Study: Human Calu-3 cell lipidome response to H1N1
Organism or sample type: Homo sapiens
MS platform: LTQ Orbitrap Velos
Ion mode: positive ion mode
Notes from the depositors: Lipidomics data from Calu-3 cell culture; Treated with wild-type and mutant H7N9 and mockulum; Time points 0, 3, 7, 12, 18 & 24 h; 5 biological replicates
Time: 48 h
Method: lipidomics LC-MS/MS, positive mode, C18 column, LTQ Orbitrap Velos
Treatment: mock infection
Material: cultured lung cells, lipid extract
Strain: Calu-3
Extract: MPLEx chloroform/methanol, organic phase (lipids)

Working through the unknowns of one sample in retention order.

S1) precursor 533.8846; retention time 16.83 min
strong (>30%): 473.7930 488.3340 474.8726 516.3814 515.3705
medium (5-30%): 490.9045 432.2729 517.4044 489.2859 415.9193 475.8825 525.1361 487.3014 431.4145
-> Likely inorganic or metal-containing ion. A better scan would help confirm this. Confidence 0.78.

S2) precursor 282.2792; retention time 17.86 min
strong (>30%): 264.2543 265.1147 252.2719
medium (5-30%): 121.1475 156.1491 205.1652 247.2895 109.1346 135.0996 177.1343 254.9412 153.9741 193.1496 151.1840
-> Tentative composition C18H36NO+.

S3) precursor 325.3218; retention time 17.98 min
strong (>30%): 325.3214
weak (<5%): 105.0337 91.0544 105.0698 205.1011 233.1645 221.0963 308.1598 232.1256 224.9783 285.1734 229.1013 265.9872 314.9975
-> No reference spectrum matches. Formula candidates: C20H41N2O+, score 0.14. Small ions: 105.0698 C8H9+, 91.0544 C7H7+.

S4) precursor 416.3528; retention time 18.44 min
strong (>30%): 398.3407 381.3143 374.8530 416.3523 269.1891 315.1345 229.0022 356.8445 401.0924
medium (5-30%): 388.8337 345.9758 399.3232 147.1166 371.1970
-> Ion formula C27H46NO2+; adduct and structure open.

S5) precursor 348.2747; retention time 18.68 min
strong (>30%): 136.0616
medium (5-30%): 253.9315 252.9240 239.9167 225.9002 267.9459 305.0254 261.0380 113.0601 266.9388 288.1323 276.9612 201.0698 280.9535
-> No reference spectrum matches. No formula scored well. Small ions: 136.0616 C5H6N5+, 113.0601 C6H9O2+.

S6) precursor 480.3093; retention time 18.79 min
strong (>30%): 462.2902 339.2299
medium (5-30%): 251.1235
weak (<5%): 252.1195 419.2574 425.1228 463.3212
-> Ion formula C23H47NO7P+; adduct and structure open. A better scan would help confirm this. Some main peaks are unassigned, so the spectrum may be mixed.

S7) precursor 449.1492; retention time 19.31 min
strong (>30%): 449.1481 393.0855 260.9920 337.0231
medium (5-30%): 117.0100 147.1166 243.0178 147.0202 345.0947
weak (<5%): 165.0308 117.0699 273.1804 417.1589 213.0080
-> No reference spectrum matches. No formula scored well. Precursor loses C4H8 to 393.0855. Small ions: 147.1166 C11H15+.

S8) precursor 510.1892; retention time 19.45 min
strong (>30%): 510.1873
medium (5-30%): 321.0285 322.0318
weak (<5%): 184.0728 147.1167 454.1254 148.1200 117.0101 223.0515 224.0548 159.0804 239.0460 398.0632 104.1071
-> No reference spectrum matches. No formula scored well. Precursor loses C4H8 to 454.1254. Small ions: 147.1167 C11H15+, 104.1071 C5H14NO+.

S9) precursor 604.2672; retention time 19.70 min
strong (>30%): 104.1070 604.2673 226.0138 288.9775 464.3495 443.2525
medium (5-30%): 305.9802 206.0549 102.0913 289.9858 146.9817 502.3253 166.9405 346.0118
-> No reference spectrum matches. No formula scored well. Small ions: 104.1070 C5H14NO+, 102.0913 C5H12NO+.

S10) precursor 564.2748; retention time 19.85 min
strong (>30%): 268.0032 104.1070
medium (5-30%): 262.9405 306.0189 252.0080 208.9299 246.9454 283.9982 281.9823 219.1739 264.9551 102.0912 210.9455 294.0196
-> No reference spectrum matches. No formula scored well. Small ions: 104.1070 C5H14NO+, 102.0912 C5H12NO+.

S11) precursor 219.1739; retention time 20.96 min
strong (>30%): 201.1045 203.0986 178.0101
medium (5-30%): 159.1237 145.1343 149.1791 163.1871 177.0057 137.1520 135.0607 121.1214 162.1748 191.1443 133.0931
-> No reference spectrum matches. No formula scored well.

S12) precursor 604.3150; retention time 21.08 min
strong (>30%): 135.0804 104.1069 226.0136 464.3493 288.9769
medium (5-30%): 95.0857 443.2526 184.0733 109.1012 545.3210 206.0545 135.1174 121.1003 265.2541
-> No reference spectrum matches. No formula scored well. Small ions: 135.1174 C10H15+, 135.0804 C9H11O+, 109.1012 C8H13+, 104.1069 C5H14NO+, 95.0857 C7H11+.

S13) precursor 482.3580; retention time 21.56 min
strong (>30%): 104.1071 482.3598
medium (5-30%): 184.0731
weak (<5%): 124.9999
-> Likely the lipid LPC O-16:0 (C24H52NO6P, [M+H]+). Confidence 0.84.
Fragment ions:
104.1071 C5H14NO+
184.0731 C5H15NO4P+
482.3598 precursor

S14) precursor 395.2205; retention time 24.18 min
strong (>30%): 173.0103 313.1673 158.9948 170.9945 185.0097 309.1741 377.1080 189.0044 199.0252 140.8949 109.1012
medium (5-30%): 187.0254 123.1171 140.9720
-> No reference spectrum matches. No formula scored well. Small ions: 123.1171 C9H15+, 109.1012 C8H13+.

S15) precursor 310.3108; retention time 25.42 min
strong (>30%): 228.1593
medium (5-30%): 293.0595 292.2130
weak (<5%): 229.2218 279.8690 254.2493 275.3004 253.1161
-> Tentative composition C20H40NO+.
